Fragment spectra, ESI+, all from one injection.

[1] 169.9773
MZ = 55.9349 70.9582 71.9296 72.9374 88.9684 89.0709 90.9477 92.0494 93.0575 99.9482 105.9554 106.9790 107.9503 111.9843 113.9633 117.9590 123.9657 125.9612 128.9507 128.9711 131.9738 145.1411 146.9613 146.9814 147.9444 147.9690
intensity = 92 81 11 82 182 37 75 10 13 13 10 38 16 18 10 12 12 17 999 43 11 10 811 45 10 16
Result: Likely inorganic or metal-containing ion. (p = 0.80). RT 4.2 min.

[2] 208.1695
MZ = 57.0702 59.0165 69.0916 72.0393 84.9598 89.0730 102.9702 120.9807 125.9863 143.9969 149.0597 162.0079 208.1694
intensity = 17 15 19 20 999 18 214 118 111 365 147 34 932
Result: Ion formula probably C13H22NO+. This ion alone may not settle the call. Some main peaks are unassigned, so the spectrum may be mixed. RT 4.2 min.

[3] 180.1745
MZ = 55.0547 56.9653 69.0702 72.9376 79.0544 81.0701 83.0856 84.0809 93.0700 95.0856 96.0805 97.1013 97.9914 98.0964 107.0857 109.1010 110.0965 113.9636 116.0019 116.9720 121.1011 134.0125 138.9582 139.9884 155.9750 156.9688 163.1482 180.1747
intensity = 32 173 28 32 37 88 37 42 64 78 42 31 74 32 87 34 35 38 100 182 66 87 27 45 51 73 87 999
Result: Mass differences fit NH3 to 163.1482, C3H9N to 121.1011. Likely formula C12H21N ([M+H]+, ion C12H22N+). This scan alone may not settle the call. (p = 0.70). RT 4.3 min.

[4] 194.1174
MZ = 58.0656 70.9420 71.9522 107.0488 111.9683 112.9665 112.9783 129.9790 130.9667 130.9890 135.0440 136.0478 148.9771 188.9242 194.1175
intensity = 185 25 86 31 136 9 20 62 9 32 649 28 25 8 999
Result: Mass differences fit C3H9N to 135.0440. Likely formula C11H16NO2 ([M]+, ion C11H16NO2+). (p = 0.81). RT 4.3 min.
Structure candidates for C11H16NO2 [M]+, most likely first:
  (4-carboxyphenyl)methyl-trimethylazanium, C[N+](C)(C)Cc1ccc(C(=O)O)cc1: 0.48
  (3-carboxyphenyl)methyl-trimethylazanium, C[N+](C)(C)Cc1cccc(C(=O)O)c1: 0.03
  something else: 0.49

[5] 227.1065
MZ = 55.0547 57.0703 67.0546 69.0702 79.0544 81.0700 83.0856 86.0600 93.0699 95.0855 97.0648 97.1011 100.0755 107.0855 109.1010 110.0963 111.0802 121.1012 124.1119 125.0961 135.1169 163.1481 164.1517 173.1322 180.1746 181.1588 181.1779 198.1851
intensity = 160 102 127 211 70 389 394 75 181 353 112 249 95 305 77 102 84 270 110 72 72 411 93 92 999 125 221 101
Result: Ion formula probably C15H15O2+. This scan alone may not settle the call. RT 4.3 min.

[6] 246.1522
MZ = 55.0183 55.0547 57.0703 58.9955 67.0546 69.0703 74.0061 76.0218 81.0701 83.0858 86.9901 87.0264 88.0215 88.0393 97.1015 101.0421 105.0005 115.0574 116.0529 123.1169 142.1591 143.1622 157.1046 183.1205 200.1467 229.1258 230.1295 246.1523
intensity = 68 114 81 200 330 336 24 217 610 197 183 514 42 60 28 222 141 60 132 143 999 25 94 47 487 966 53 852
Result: Mass differences fit NH3 to 229.1258, CH2O2 to 200.1467. Likely 2-octyl-1,3-thiazolidine-4-carboxylic acid, CCCCCCCCC1NC(C(=O)O)CS1 (C12H23NO2S, [M+H]+). (p = 0.70). RT 4.4 min.
Structure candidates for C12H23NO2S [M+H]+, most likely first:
  2-octyl-1,3-thiazolidine-4-carboxylic acid, CCCCCCCCC1NC(C(=O)O)CS1: 0.70
  something else: 0.30

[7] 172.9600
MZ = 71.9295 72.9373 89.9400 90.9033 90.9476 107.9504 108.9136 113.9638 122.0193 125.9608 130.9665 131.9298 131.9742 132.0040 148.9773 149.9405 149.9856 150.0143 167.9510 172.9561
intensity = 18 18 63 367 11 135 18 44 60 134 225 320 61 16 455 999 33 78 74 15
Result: Likely inorganic or metal-containing ion. (p = 0.80). RT 4.4 min.

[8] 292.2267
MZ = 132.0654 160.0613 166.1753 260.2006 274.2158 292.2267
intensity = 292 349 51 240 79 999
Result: Mass differences fit H2O to 274.2158, CH4O to 260.2006. Ion formula probably C18H30NO2+. This scan alone may not settle the call. RT 4.5 min.

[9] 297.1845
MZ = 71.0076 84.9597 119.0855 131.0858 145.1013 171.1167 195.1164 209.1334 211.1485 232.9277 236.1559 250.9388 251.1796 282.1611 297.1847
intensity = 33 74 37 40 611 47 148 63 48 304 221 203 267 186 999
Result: Mass differences fit CH2O2 to 251.1796. Ion formula probably C20H25O2+. (p = 0.76). RT 4.4 min.
Structure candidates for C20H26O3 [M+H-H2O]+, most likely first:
  Aquilarabietic acid H, C=C(C)c1ccc2c(c1)C(O)CC1C(C)(C(=O)O)CCCC21C: 0.06
  CC1=C(C(=O)O)CCC2(C)c3ccc(C(C)(C)O)cc3CCC12: 0.04
  something else: 0.90

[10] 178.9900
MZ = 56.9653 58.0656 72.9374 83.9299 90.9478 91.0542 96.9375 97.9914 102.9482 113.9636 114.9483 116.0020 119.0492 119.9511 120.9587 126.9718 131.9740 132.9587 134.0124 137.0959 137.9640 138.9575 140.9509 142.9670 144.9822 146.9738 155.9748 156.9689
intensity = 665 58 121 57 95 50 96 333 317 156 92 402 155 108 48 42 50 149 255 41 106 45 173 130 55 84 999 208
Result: Likely inorganic or metal-containing ion. (p = 0.80). RT 4.3 min.

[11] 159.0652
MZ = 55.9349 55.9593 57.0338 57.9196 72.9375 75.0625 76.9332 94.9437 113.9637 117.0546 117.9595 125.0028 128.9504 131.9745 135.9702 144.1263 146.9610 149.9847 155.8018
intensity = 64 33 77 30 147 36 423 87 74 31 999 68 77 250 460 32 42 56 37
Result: Ion formula probably C7H11O4+. This scan alone may not settle the call. Some main peaks are unassigned, so the spectrum may be mixed. RT 4.3 min.

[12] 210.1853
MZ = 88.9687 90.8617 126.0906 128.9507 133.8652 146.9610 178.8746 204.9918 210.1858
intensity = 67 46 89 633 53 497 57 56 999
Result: Likely inorganic or metal-containing ion. (p = 0.80). RT 4.5 min.

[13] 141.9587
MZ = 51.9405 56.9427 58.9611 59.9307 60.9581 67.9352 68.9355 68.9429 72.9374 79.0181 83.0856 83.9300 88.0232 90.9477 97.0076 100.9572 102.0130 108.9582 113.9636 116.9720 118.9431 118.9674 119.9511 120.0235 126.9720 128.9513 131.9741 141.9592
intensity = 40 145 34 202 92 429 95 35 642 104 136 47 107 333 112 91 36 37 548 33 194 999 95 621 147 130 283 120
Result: Likely inorganic or metal-containing ion. (p = 0.80). RT 4.2 min.

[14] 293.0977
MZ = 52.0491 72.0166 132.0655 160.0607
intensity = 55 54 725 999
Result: [M+H]+ of C10H16N2O8; best candidate, uncertain: EDTA, O=C(O)CN(CCN(CC(=O)O)CC(=O)O)CC(=O)O. Class: Carboxylic acids and derivatives. (p = 0.68). RT 4.4 min.
Structure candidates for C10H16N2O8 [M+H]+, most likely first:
  EDTA, O=C(O)CN(CCN(CC(=O)O)CC(=O)O)CC(=O)O: 0.68
  EDDS, O=C(O)CC(NCCNC(CC(=O)O)C(=O)O)C(=O)O: 0.07
  O=COCN(CCN(CC(=O)O)CC(=O)O)CC(=O)O: 0.03
  something else: 0.22

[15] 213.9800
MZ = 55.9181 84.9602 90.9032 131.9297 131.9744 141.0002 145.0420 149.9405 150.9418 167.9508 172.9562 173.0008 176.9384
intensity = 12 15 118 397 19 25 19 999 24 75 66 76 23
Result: Likely inorganic or metal-containing ion. (p = 0.80). RT 4.5 min.

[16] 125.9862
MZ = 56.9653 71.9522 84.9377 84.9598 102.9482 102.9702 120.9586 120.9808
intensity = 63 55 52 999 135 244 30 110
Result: Likely inorganic or metal-containing ion. (p = 0.80). RT 4.2 min.

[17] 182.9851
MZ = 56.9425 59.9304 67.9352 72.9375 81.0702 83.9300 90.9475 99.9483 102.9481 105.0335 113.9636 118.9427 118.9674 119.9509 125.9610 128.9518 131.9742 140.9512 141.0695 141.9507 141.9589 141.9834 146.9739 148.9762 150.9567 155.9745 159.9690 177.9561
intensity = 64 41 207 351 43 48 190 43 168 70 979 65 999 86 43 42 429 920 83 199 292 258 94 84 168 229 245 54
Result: Likely inorganic or metal-containing ion. (p = 0.80). RT 4.3 min.

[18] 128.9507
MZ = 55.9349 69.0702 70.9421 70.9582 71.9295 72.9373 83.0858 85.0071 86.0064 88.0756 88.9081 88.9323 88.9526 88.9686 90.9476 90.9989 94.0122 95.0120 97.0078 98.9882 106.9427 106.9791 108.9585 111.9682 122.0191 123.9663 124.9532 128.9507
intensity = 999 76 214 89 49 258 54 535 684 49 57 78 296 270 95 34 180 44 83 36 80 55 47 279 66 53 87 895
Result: Likely inorganic or metal-containing ion. (p = 0.80). RT 4.5 min.

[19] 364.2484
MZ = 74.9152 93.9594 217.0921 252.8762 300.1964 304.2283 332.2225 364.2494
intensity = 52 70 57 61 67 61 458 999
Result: Mass differences fit CH4O to 332.2225, C2H4O2 to 304.2283. Likely formula C21H33NO4 ([M+H]+, ion C21H34NO4+). (p = 0.83). RT 4.4 min.

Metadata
Source: Rattus norvegicus
Mass spectrometer: Q Exactive
Preparation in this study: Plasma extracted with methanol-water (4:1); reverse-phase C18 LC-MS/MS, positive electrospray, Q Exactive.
This injection: latitude and longitude as deposited: 40.10 N, 102.50 W; extract: methanol-water (4:1); method: C18 reverse phase, positive mode, Q Exactive; strain: Sprague-Dawley; treatment: prebiotic diet; material: blood plasma; light cycle: circadian disruption; time: day 60
Data set: ONR Primary - Rat - plasma
Repository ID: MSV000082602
